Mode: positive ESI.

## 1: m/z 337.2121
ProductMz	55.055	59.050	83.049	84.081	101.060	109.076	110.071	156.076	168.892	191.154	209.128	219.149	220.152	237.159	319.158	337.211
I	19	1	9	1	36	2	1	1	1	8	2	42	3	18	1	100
label	C4H7+	-	C5H7O+	-	C5H9O2+	C6H9N2+	-	-	-	C12H19N2+	-	C13H19N2O+	-	C13H21N2O2+	-	C18H29N2O4+ precursor
Call: Best ion formula, uncertain: C18H29N2O4+. A better scan would help confirm this. Estimated probability 0.72. tR 181 s.

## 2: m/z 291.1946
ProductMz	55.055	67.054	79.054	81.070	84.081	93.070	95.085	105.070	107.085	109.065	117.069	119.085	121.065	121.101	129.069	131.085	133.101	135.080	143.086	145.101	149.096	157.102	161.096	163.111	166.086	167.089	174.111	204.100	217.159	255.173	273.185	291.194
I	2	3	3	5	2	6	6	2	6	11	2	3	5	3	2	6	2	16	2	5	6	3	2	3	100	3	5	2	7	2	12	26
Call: Ion formula C18H27O3+; adduct and structure open. Some main peaks are unassigned, so the spectrum may be mixed. tR 182 s.

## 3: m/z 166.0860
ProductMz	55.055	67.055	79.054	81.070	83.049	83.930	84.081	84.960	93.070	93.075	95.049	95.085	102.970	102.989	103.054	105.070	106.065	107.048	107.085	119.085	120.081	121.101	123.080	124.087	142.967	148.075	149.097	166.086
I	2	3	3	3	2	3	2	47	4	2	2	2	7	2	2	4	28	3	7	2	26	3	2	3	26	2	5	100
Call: C9H12NO2+; most likely C9H11NO2 as [M+H]+. No structure assigned. tR 182 s.

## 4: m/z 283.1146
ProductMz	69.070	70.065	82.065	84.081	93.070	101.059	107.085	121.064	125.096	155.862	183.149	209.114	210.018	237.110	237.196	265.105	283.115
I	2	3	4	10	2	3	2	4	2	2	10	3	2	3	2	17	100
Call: Neutral losses: H2O to 265.105, CH2O2 to 237.110, C2H2O3 to 209.114. Low-mass fragments fit 125.096 C8H13O+, 121.064 C8H9O+, 107.085 C8H11+, 101.059 C5H9O2+, 93.070 C7H9+, 84.081 C5H10N+, 82.065 C5H8N+, 70.065 C4H8N+, 69.070 C5H9+. tR 183 s.

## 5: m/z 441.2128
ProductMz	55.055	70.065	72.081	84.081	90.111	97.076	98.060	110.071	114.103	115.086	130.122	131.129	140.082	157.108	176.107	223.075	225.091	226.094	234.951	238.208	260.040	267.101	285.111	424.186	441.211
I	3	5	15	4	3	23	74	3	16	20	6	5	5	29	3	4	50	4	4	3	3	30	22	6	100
label	C4H7+	C4H8N+	C4H10N+	C5H10N+	-	C5H9N2+	C5H8NO+	C5H8N3+	C5H12N3+	C5H11N2O+	C7H16NO+	C5H15N4+	C6H10N3O+	C6H13N4O+	C11H14NO+	C15H11O2+	C15H13O2+	-	-	-	-	C17H15O3+	-	C23H26N3O5+	C23H29N4O5+ precursor
Call: C23H29N4O5+; most likely C23H28N4O5 as [M+H]+. No structure assigned. Estimated probability 0.76. tR 184 s.
Candidates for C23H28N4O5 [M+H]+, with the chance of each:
- N=C(N)NCCCCNC(=O)C1c2cc(CCC(=O)O)ccc2OC1c1ccc(O)cc1 (in silico): 0.13
- N=C(N)NCCCCNC(=O)C1C(c2ccc(O)cc2)C(C(=O)O)C1c1ccc(O)cc1 (in silico): 0.03
- other: 0.84

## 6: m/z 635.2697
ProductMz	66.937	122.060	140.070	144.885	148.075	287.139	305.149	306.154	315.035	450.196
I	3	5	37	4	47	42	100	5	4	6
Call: Best ion formula, uncertain: C31H41N2O12+. What was isolated is the M+2 isotope of that ion. Estimated probability 0.54. tR 185 s.

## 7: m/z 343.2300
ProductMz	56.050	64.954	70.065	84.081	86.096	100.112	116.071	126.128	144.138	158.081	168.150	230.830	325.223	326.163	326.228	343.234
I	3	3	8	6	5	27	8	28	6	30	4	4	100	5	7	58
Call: Best ion formula, uncertain: C18H32NO5+. What was isolated is the M+1 isotope of that ion. Estimated probability 0.65. tR 185 s.

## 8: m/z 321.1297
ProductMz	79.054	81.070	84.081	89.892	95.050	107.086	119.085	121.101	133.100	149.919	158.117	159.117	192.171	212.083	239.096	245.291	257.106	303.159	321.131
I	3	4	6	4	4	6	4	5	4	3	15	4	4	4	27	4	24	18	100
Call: Low-mass fragments fit 158.117 C8H16NO2+, 133.100 C10H13+, 121.101 C9H13+, 119.085 C9H11+, 107.086 C8H11+, 84.081 C5H10N+, 81.070 C6H9+, 79.054 C6H7+. tR 186 s.

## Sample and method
Source: Mus musculus
MS platform: Q Exactive
Preparation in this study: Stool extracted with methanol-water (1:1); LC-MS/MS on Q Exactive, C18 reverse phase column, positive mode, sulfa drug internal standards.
Latitude and longitude as deposited: 42.06 N, 87.67 W
Method: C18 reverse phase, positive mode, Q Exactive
Material: stool
Treatment: MV
Time: pre sleep deprivation
Strain: C57BL/6N
Extract: methanol-water (1:1)
Sleep: sleep deprivation
Data set: ONR Primary - Stool
